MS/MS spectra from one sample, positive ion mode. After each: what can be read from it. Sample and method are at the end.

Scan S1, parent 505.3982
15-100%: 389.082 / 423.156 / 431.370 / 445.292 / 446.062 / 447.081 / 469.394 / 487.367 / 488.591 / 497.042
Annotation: Ion formula probably C30H53N2O4+. A better scan would help confirm this. Elutes at 32.9 min.

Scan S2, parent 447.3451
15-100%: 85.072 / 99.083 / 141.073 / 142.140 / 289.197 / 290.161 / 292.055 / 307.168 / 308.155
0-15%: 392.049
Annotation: Ion formula probably C28H47O4+. Some main peaks are unassigned, so the spectrum may be mixed. Elutes at 32.9 min.

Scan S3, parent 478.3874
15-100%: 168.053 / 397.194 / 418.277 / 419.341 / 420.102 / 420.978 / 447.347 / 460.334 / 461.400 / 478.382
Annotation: Ion formula probably C29H52NO4+. A better scan would help confirm this. Some main peaks are unassigned, so the spectrum may be mixed. Elutes at 33.2 min.

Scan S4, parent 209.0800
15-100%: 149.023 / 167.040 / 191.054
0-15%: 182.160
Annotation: Likely formula C11H12O4 ([M+H]+, ion C11H13O4+). Some main peaks are unassigned, so the spectrum may be mixed. Elutes at 33.2 min.

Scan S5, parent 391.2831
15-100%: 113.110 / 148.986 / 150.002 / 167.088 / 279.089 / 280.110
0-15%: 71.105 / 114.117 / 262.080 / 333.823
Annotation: Ion formula probably C24H39O4+. A better scan would help confirm this. Some main peaks are unassigned, so the spectrum may be mixed. Elutes at 33.3 min.

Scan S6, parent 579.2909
15-100%: 95.085 [C7H11+] / 97.101 [C7H13+] / 109.101 [C8H13+] / 301.140 [C16H22NaO4+]
0-15%: 121.101 [C9H13+] / 123.116 [C9H15+] / 135.116 [C10H15+] / 137.131 [C10H17+] / 239.235 / 357.148
Annotation: Ion formula probably C32H44NaO8+. Elutes at 33.5 min.

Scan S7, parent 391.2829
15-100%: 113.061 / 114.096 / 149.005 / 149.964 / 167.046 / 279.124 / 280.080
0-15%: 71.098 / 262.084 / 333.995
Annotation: Ion formula probably C24H39O4+. A better scan would help confirm this. Some main peaks are unassigned, so the spectrum may be mixed. Elutes at 33.7 min.

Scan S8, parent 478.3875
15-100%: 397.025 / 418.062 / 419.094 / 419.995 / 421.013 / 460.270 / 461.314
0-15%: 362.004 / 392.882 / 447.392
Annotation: Ion formula probably C29H52NO4+. Some main peaks are unassigned, so the spectrum may be mixed. Elutes at 33.7 min.

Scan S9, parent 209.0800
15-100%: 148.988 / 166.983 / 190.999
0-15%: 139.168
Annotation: Ion formula probably C11H13O4+. A better scan would help confirm this. Some main peaks are unassigned, so the spectrum may be mixed. Elutes at 33.7 min.

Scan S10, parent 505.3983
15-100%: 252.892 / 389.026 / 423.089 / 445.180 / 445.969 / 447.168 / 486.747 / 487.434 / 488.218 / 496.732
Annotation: Ion formula probably C30H53N2O4+. A better scan would help confirm this. Elutes at 33.8 min.

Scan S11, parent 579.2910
15-100%: 95.085 [C7H11+] / 109.101 [C8H13+] / 301.140 [C16H22NaO4+]
0-15%: 97.101 [C7H13+] / 121.101 [C9H13+] / 123.117 [C9H15+] / 137.132 [C10H17+] / 151.148 [C11H19+] / 239.235 / 357.144 [C22H22NaO3+]
Annotation: Ion formula probably C32H44NaO8+. Elutes at 33.9 min.

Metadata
Organism or sample type: Homo sapiens
Instrument: LTQ Velos ETD
Study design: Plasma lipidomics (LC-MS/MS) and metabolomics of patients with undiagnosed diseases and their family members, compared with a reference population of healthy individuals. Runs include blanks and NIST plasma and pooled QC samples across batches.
Run details: method: LC-MS/MS lipidomics, positive mode; material: blood plasma; clinical group: undiagnosed disease network participant (proband or relative)
Title: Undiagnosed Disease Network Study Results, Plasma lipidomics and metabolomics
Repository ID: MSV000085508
